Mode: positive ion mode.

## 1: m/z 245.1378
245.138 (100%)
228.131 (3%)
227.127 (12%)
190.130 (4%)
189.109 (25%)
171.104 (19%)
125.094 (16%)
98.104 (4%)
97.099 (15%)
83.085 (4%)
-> The ion is C12H21O5+. Elutes at 2.9 min.

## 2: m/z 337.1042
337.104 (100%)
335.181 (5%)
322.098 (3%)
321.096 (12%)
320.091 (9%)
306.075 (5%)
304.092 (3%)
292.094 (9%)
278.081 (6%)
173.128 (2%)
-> Ion formula probably C18H18NaO5+. A better scan would help confirm this. Elutes at 3.4 min.

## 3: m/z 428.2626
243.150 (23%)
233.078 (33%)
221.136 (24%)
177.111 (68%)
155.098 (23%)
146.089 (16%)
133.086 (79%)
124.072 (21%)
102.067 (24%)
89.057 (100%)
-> Ion formula probably C22H38NO7+. A better scan would help confirm this. Much of the strong signal is not assigned to this ion. Elutes at 3.2 min.

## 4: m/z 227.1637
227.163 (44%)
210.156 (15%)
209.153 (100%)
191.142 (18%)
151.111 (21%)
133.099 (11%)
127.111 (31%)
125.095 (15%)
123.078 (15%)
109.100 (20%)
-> Ion C13H23O3+, likely [M+H]+ of C13H22O3; structure open. A better scan would help confirm this. Elutes at 2.8 min.
Annotated peaks: 227.163 C13H23O3+ precursor; 209.153 C13H21O2+; 191.142 C13H19O+; 151.111 C10H15O+; 127.111 C8H15O+

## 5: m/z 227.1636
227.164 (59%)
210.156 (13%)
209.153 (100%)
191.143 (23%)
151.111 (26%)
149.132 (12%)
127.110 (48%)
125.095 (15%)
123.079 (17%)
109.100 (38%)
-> Ion C13H23O3+, likely [M+H]+ of C13H22O3; structure open. Elutes at 2.8 min.
Annotated peaks: 227.164 C13H23O3+ precursor; 209.153 C13H21O2+; 191.143 C13H19O+; 151.111 C10H15O+; 149.132 C11H17+; 123.079 C8H11O+; 109.100 C8H13+
Structure candidates for C13H22O3 [M+H]+, most likely first: 6,6-dimethyl-2,5,10-undecanetrione, CC(=O)CCCC(C)(C)C(=O)CCC(C)=O (0.19); none of these (0.81)

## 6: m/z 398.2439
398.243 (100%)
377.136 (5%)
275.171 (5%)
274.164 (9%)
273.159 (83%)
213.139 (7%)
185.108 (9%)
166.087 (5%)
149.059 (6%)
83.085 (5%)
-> Ion C23H32N3O3+, likely [M+H]+ of C23H31N3O3; structure open. Elutes at 3.3 min.
Annotated peaks: 398.243 C23H32N3O3+ precursor; 273.159 C16H21N2O2+; 213.139 C14H17N2+; 185.108 C12H13N2+; 149.059 C9H9O2+; 83.085 C6H11+

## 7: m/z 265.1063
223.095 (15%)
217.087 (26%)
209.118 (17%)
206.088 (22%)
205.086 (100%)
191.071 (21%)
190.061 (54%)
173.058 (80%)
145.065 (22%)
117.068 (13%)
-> The ion is C14H17O5+. A better scan would help confirm this. Elutes at 2.9 min.

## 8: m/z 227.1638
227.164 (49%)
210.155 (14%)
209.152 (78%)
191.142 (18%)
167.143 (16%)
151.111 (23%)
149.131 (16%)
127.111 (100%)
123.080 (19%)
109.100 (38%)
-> Ion C13H23O3+, likely [M+H]+ of C13H22O3; structure open. A better scan would help confirm this. Elutes at 2.8 min.
Annotated peaks: 227.164 C13H23O3+ precursor; 209.152 C13H21O2+; 191.142 C13H19O+; 167.143 C11H19O+; 127.111 C8H15O+; 123.080 C8H11O+; 109.100 C8H13+

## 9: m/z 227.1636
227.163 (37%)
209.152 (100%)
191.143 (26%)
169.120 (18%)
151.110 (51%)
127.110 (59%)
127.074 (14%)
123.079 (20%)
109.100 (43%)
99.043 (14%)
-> The ion is C13H23O3+. A better scan would help confirm this. Elutes at 2.8 min.

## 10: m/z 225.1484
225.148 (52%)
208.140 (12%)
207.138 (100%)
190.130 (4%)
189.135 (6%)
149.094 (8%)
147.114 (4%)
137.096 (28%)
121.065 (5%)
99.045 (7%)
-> Ion C13H21O3+, likely [M+H]+ of C13H20O3; structure open. Elutes at 3.0 min.
Annotated peaks: 225.148 C13H21O3+ precursor; 207.138 C13H19O2+; 137.096 C9H13O+; 121.065 C8H9O+
Structure candidates for C13H20O3 [M+H]+, most likely first: CC1C=CC2(O)C(C)(C)CC(=O)CC2(C)O1 (0.08); Annuionone A, CC(=O)CCC1C2(C)COC1(C)CC(=O)C2 (0.06); none of these (0.86)

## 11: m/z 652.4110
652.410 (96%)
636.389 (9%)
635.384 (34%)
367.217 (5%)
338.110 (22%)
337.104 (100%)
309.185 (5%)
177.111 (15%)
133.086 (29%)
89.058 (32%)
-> Ion formula probably C28H62NO15+. A better scan would help confirm this. Elutes at 2.9 min.

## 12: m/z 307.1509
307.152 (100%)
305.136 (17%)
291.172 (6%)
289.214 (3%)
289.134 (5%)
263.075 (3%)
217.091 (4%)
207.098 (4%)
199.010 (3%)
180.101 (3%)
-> Ion formula probably C15H24NaO5+. Elutes at 3.0 min.

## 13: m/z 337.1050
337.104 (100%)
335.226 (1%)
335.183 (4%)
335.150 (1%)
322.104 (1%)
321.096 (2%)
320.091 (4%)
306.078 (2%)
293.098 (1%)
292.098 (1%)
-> Ion formula probably C18H18NaO5+. A better scan would help confirm this. Elutes at 3.4 min.

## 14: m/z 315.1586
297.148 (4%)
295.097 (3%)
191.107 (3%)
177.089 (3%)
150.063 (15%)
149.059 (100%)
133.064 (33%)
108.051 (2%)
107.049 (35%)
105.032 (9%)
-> [M+H]+ of C19H22O4; probably Platyphyllonol, O=C(CCc1ccc(O)cc1)CC(O)CCc1ccc(O)cc1 or a near isomer. Class: Diarylheptanoids. Elutes at 3.1 min.
Annotated peaks: 149.059 C9H9O2+; 133.064 C9H9O+; 107.049 C7H7O+
Structure candidates for C19H22O4 [M+H]+, most likely first: Platyphyllonol, O=C(CCc1ccc(O)cc1)CC(O)CCc1ccc(O)cc1 (0.35); none of these (0.65)

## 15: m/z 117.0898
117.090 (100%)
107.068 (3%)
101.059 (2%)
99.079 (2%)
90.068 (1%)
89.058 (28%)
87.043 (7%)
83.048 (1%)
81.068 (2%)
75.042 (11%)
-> Precursor loses C2H4 to 89.058, C3H6 to 75.042. No formula scored well. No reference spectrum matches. Elutes at 3.3 min.

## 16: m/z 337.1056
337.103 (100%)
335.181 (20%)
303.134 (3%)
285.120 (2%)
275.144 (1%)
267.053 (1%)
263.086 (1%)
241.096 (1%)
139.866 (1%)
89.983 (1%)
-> Ion formula probably C18H18NaO5+. A better scan would help confirm this. Elutes at 3.3 min.

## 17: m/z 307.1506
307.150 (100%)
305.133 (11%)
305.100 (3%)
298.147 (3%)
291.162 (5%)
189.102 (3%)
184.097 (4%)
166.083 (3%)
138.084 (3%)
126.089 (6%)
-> Ion formula probably C15H24NaO5+. A better scan would help confirm this. Elutes at 3.0 min.

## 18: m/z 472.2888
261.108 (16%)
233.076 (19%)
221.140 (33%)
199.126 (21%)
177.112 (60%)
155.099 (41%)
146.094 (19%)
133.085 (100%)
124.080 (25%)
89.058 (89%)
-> The ion is C24H42NO8+. A better scan would help confirm this. Elutes at 3.2 min.

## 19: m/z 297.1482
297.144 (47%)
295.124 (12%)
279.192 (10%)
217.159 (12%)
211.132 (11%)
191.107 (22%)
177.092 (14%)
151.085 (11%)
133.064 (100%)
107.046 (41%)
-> Ion C19H21O3+, likely [M+H]+ of C19H20O3; structure open. Elutes at 3.1 min.
Annotated peaks: 191.107 C12H15O2+; 177.092 C11H13O2+; 133.064 C9H9O+
Structure candidates for C19H20O3 [M+H]+, most likely first: 1,7-bis(4-hydroxyphenyl)-6-hepten-3-one, O=C(CCC=Cc1ccc(O)cc1)CCc1ccc(O)cc1 (0.15); none of these (0.85)

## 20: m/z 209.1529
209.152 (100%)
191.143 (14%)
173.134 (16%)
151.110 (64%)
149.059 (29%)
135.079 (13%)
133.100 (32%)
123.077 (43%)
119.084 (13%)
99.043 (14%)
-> The ion is C13H21O2+. Elutes at 2.8 min.

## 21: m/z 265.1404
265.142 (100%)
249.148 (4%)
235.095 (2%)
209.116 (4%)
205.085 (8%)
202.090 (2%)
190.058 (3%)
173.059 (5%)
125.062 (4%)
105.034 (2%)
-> Ion formula probably C13H22NaO4+. A better scan would help confirm this. Elutes at 3.0 min.

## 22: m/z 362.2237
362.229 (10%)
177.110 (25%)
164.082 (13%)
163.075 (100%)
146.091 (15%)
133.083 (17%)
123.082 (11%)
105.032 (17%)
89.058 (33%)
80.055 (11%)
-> Low-mass fragments fit 146.091 C5H12N3O2+. No formula scored well. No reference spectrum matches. Elutes at 3.0 min.

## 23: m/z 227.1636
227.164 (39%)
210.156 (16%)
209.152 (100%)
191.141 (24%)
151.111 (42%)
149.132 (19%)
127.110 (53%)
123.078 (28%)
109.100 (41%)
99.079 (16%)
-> Ion C13H23O3+, likely [M+H]+ of C13H22O3; structure open. Elutes at 2.8 min.

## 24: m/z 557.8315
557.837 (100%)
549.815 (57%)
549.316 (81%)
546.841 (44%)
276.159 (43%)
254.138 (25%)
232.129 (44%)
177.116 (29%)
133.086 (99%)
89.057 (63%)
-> Low-mass fragments fit 133.086 C6H13O3+. No formula scored well. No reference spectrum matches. Elutes at 3.4 min.

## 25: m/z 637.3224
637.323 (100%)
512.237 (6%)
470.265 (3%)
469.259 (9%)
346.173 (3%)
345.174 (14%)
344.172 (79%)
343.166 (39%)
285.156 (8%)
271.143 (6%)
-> Ion formula probably C34H45N4O8+. This ion alone may not settle the call. Elutes at 3.2 min.
Annotated peaks: 637.323 C34H45N4O8+ precursor; 512.237 C27H34N3O7+; 344.172 C19H24N2O4+•; 343.166 C19H23N2O4+; 285.156 C12H21N4O4+; 271.143 C16H19N2O2+

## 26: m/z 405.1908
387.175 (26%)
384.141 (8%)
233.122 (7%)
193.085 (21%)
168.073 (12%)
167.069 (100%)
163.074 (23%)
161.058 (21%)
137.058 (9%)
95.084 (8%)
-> Ion C22H29O7+, likely [M+H]+ of C22H28O7; structure open. Elutes at 2.9 min.
Annotated peaks: 193.085 C11H13O3+; 167.069 C9H11O3+; 163.074 C10H11O2+

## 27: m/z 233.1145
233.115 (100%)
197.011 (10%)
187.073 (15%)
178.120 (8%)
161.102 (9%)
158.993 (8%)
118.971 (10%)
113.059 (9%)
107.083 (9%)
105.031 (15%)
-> Ion formula probably C12H18NaO3+. Elutes at 3.1 min.

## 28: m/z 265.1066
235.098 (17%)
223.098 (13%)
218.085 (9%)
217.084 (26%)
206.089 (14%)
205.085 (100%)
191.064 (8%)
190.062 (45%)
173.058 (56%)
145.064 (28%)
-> The ion is C14H17O5+. A better scan would help confirm this. Elutes at 2.9 min.
Annotated peaks: 205.085 C12H13O3+; 190.062 C11H10O3+•; 145.064 C10H9O+

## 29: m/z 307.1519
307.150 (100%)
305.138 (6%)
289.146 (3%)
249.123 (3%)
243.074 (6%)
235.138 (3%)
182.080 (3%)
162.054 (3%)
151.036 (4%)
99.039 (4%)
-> Ion formula probably C15H24NaO5+. A better scan would help confirm this. Elutes at 2.9 min.

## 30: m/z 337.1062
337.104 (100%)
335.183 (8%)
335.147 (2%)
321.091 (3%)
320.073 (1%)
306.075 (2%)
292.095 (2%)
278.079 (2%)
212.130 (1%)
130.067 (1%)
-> Ion formula probably C18H18NaO5+. A better scan would help confirm this. Elutes at 3.4 min.

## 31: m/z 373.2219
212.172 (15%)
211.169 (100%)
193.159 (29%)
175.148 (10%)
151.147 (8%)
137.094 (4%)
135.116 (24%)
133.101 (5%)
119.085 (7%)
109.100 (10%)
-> Tentatively CC1=C(CCC(C)OC2OC(CO)C(O)C(O)C2O)C(C)(C)CC(=O)C1 or a related isomer (C19H32O7, [M+H]+). Class: Fatty Acyls. Elutes at 3.0 min.
Annotated peaks: 211.169 C13H23O2+; 193.159 C13H21O+; 175.148 C13H19+; 151.147 C11H19+; 135.116 C10H15+; 133.101 C10H13+; 119.085 C9H11+; 109.100 C8H13+
Structure candidates for C19H32O7 [M+H]+, most likely first: CC1=C(CCC(C)OC2OC(CO)C(O)C(O)C2O)C(C)(C)CC(=O)C1 (0.55); none of these (0.45)

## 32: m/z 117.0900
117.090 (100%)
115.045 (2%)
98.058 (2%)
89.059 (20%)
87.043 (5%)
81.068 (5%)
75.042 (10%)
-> Precursor loses C2H4 to 89.059, 2 H2O to 81.068, C3H6 to 75.042. Low-mass fragments fit 89.059 C4H9O2+. No formula scored well. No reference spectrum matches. Elutes at 3.3 min.

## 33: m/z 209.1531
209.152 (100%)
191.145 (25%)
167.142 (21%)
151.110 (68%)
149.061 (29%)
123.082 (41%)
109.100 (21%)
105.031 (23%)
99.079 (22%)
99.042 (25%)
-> Precursor loses C2H2O to 167.142. Low-mass fragments fit 109.100 C8H13+. No formula scored well. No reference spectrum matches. Elutes at 2.8 min.

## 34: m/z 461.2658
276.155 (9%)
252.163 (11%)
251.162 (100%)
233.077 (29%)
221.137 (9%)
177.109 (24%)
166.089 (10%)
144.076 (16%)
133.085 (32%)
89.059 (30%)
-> Ion formula probably C25H37N2O6+. A better scan would help confirm this. Elutes at 3.2 min.
Annotated peaks: 252.163 C17H20N2+•; 251.162 C15H23O3+; 233.077 C8H13N2O6+

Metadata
Source: Homo sapiens
Acquired on: maXis
Study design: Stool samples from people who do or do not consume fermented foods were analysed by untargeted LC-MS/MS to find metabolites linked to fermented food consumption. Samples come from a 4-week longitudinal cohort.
Material: feces
Project: Danone fermentation study
